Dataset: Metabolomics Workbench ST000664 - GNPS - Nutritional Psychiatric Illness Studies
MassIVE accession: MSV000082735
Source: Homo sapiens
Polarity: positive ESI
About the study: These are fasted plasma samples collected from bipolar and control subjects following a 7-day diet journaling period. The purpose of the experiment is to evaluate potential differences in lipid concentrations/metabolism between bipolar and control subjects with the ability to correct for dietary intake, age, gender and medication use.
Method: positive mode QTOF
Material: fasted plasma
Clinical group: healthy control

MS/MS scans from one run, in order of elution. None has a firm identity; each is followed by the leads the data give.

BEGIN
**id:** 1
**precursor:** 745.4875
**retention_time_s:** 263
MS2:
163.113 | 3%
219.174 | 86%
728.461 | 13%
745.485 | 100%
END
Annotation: [M+NH4]+ of C44H61N3O6; best candidate, uncertain: CC(C)(C)c1cc(Cn2c(=O)n(Cc3cc(C(C)(C)C)c(O)c(C(C)(C)C)c3)c(=O)n(Cc3cc(C(C)(C)C)c(O)c(C(C)(C)C)c3)c2=O)ccc1O. Likely class: Benzene and substituted derivatives. Estimated probability 0.67.
Structure candidates for C44H61N3O6 [M+NH4]+, most likely first: CC(C)(C)c1cc(Cn2c(=O)n(Cc3cc(C(C)(C)C)c(O)c(C(C)(C)C)c3)c(=O)n(Cc3cc(C(C)(C)C)c(O)c(C(C)(C)C)c3)c2=O)ccc1O 0.67; other 0.33
Peak assignments: 219.174 C15H23O+; 728.461 C44H62N3O6+ (NH3 lost); 745.485 precursor

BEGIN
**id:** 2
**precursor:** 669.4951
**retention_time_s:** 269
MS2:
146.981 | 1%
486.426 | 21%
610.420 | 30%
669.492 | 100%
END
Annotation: A weak lead: SM 30:1;O2, C35H71N2O6P, [M+Na]+. Estimated probability 0.54.
Peak assignments: 610.420 C32H62NNaO6P+ (C3H9N lost); 669.492 precursor

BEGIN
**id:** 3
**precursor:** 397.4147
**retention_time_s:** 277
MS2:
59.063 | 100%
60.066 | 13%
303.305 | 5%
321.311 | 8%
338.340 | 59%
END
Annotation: C25H53N2O+; most likely C25H53N2O as [M]+. No structure assigned. Some main peaks are unassigned, so the spectrum may be mixed.

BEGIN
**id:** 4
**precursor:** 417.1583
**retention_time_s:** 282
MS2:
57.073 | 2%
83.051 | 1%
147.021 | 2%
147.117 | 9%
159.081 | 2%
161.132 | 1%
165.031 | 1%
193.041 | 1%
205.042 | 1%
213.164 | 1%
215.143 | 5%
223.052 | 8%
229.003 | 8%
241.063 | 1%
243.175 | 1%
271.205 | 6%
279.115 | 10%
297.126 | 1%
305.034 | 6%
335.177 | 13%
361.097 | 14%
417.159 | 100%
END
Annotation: [M+H]+ of C19H30O6P2; best candidate, uncertain: CC(C)(C)c1ccc(OP2OCC3(COP(O)OC3)CO2)c(C(C)(C)C)c1. Likely class: Benzene and substituted derivatives. Estimated probability 0.69.
Structure candidates for C19H30O6P2 [M+H]+, most likely first: CC(C)(C)c1ccc(OP2OCC3(COP(O)OC3)CO2)c(C(C)(C)C)c1 0.69; other 0.31
Peak assignments: 147.021 C5H8O3P+; 147.117 C11H15+; 159.081 C11H11O+; 161.132 C12H17+; 213.164 C16H21+; 215.143 C15H19O+; 223.052 C11H12O3P+ (C8H19O3P lost); 229.003 C5H11O6P2+ (C14H20 lost); 243.175 C17H23O+ (C2H8O5P2 lost); 279.115 C15H20O3P+ (C4H11O3P lost); 305.034 C11H15O6P2+ (C8H16 lost); 335.177 C19H28O3P+ (H3O3P lost); 361.097 C15H23O6P2+ (C4H8 lost); 417.159 precursor

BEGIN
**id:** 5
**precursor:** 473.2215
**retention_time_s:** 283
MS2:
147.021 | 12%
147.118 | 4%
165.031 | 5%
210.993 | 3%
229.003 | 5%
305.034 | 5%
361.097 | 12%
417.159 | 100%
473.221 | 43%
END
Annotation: Neutral losses: C4H8 to 417.159. Tentative formulas, best first: C23H39O6P2+ 0.10.

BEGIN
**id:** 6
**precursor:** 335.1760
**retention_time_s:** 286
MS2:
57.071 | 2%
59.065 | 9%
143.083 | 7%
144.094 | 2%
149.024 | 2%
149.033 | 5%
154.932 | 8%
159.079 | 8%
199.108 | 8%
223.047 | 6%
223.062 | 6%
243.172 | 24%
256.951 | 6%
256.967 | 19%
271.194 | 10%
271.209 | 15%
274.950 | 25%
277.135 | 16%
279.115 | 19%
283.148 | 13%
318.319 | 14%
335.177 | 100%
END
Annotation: Neutral losses: C4H8 to 279.115. Fragments with one fitting formula: 57.071 C4H9+.

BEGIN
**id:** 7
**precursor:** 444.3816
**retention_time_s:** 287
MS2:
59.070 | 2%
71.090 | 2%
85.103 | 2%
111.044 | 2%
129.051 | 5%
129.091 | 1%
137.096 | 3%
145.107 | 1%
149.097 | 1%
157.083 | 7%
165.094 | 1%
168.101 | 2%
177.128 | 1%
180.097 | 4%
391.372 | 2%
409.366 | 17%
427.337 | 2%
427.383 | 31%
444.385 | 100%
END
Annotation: Best ion formula, uncertain: C29H50NO2+.

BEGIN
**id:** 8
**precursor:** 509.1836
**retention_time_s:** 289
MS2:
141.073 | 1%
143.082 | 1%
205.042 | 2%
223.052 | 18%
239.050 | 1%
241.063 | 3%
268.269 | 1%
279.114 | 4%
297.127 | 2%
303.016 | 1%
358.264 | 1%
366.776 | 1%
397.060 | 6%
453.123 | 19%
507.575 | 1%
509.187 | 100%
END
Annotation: Likely metal adduct ion. Estimated probability 0.66.

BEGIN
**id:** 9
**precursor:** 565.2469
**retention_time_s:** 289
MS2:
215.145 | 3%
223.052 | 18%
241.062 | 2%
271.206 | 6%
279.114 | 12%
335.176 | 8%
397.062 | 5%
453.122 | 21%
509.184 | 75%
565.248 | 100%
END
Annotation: Best ion formula, uncertain: C29H43O7P2+. Estimated probability 0.58.
Peak assignments: 215.145 C15H19O+; 223.052 C11H12O3P+; 271.206 C19H27O+; 397.062 C17H19O7P2+ (C12H24 lost); 453.122 C21H27O7P2+ (C8H16 lost); 509.184 C25H35O7P2+ (C4H8 lost); 565.248 precursor

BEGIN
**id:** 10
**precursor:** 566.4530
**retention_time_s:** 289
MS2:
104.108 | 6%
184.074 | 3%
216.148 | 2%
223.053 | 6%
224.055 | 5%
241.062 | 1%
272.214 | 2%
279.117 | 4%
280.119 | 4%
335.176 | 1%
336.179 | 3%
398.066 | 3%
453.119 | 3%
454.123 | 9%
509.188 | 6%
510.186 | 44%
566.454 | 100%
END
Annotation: Best ion formula, uncertain: C30H65NO6P+.

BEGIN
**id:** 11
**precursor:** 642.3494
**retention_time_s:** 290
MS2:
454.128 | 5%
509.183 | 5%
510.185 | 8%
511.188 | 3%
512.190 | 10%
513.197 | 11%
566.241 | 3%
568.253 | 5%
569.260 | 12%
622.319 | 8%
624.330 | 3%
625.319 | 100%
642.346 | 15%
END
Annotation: Tentative formulas, best first: C32H52NO12+ 0.18.

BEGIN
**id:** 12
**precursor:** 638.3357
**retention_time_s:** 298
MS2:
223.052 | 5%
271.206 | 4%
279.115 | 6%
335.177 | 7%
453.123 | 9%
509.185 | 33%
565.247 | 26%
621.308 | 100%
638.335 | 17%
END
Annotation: Best ion formula, uncertain: C33H54NO7P2+. Estimated probability 0.59.
Structure candidates for C33H50O7P2 [M+NH4]+, most likely first: CC(C)(C)c1ccc(OP2OCC3(CO2)COP(=O)(Oc2ccc(C(C)(C)C)cc2C(C)(C)C)OC3)c(C(C)(C)C)c1 0.39; other 0.61
Peak assignments: 223.052 C11H12O3P+; 271.206 C19H27O+; 279.115 C15H20O3P+; 453.123 C21H27O7P2+ (C12H27N lost); 509.185 C25H35O7P2+ (C8H19N lost); 565.247 C29H43O7P2+ (C4H11N lost); 621.308 C33H51O7P2+ (NH3 lost); 638.335 precursor

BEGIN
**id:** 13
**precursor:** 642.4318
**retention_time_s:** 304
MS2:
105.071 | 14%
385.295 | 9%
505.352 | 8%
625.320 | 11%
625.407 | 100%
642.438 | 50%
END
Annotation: Best ion formula, uncertain: C38H60NO7+. Estimated probability 0.51.
Structure candidates for C38H56O7 [M+NH4]+, most likely first: CCCCCCCCCCCCCCCC(=O)OCC(O)C1OC(c2ccc(C)cc2)OC2COC(c3ccc(C)cc3)OC21 (in silico) 0.10; other 0.90
Peak assignments: 105.071 C8H9+; 385.295 C22H41O5+; 505.352 C30H49O6+ (C8H11NO lost); 625.407 C38H57O7+ (NH3 lost); 642.438 precursor

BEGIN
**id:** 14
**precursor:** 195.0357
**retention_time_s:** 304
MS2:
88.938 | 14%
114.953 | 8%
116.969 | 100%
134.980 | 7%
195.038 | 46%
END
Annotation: Likely inorganic or metal-containing ion. Estimated probability 0.80.

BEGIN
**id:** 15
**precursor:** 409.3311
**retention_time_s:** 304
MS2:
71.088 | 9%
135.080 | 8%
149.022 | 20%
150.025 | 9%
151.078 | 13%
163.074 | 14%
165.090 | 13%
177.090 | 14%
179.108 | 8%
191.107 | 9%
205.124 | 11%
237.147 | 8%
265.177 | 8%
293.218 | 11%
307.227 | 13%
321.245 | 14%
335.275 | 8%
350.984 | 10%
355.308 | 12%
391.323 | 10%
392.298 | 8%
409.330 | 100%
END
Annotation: Best ion formula, uncertain: C25H45O4+.

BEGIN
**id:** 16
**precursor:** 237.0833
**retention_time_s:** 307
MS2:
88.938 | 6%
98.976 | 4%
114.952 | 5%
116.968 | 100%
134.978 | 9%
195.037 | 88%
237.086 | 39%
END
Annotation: Reads as calcium adduct ion (CaC8H21O3S+). Estimated probability 0.93.

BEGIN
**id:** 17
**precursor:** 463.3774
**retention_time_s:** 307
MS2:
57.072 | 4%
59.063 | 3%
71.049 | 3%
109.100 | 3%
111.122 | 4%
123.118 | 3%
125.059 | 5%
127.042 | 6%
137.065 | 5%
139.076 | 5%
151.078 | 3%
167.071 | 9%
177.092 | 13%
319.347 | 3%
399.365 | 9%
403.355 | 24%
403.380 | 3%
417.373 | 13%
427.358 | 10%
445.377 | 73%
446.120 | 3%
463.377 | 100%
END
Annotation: Best ion formula, uncertain: C29H51O4+. Estimated probability 0.52.
Structure candidates for C29H50O4 [M+H]+, most likely first: Alpha-Tocospiro A, CC(=O)C1(O)C(C)=C(C)C(=O)C12CCC(C)(CCCC(C)CCCC(C)CCCC(C)C)O2 0.21; CC(=O)C12OC(C)(CCCC(C)CCCC(C)CCCC(C)C)CCC1(O)C(=O)C(C)=C2C 0.06; CC1=C2CCC(C)(CCCC(C)CCCC(C)CCCC(C)C)OC23OC3(C)C(C)(O)C1=O 0.04; CC1=C(C)C(=O)C2(CCC(C)(CCCC(C)CCCC(C)CCCC(C)C)O2)C(C)(O)C1=O 0.03; other 0.66
Peak assignments: 71.049 C4H7O+; 125.059 C7H9O2+; 139.076 C8H11O2+; 167.071 C9H11O3+; 177.092 C11H13O2+; 399.365 C28H47O+ (CH2O2 + H2O lost); 403.355 C27H47O2+ (C2H4O2 lost); 417.373 C28H49O2+ (CH2O2 lost); 427.358 C29H47O2+ (2 H2O lost); 463.377 precursor

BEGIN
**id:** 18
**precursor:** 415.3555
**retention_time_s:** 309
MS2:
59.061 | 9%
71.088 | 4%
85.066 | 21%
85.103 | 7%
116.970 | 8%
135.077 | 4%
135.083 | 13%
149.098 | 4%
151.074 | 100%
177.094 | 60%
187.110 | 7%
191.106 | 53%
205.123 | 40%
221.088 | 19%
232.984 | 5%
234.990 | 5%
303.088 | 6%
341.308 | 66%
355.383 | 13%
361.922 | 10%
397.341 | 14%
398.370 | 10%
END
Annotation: Fragments with one fitting formula: 85.066 C5H9O+, 59.061 C2H7N2+.

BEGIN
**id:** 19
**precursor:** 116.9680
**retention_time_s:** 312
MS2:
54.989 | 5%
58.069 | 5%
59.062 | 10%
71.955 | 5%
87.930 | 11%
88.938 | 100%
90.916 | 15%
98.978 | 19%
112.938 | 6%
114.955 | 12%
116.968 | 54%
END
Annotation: Likely inorganic or metal-containing ion. Estimated probability 0.80.

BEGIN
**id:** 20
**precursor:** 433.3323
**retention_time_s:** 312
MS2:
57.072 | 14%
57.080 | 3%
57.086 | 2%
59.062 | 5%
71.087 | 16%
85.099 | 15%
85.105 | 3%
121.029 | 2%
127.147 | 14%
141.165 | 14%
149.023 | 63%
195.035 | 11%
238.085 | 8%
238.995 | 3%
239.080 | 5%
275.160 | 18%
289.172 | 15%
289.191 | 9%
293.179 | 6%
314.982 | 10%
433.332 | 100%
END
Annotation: C27H45O4+; most likely C27H44O4 as [M+H]+. No structure assigned. A better scan would help confirm this. Estimated probability 0.90.
Structure candidates for C27H44O4 [M+H]+, most likely first: CC(CCCOC(=O)c1ccccc1C(=O)OCCC(C)CC(C)(C)C)CC(C)(C)C (in silico) 0.11; CC(C)CCCCCCCOC(=O)c1ccccc1C(=O)OCCCCCCC(C)C 0.03; other 0.86
Peak assignments: 71.087 C5H11+; 127.147 C9H19+; 141.165 C10H21+; 149.023 C8H5O3+; 433.332 precursor

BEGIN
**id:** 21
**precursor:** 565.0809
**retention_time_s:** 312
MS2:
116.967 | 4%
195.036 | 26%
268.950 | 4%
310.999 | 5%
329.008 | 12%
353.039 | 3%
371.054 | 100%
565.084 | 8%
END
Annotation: Tentative formulas, best first: C27H22N2O8PS+ 0.13.

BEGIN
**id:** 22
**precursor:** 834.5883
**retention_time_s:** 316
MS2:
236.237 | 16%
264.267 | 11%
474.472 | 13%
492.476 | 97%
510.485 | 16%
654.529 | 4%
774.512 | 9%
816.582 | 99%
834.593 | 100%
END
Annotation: A weak lead: Hex2Cer 32:1;O2, C44H83NO13, [M+H]+. Estimated probability 0.57.
Peak assignments: 236.237 C16H30N+; 264.267 C18H34N+; 492.476 C32H62NO2+; 654.529 C38H72NO7+ (C6H12O6 lost); 816.582 C44H82NO12+ (H2O lost); 834.593 precursor
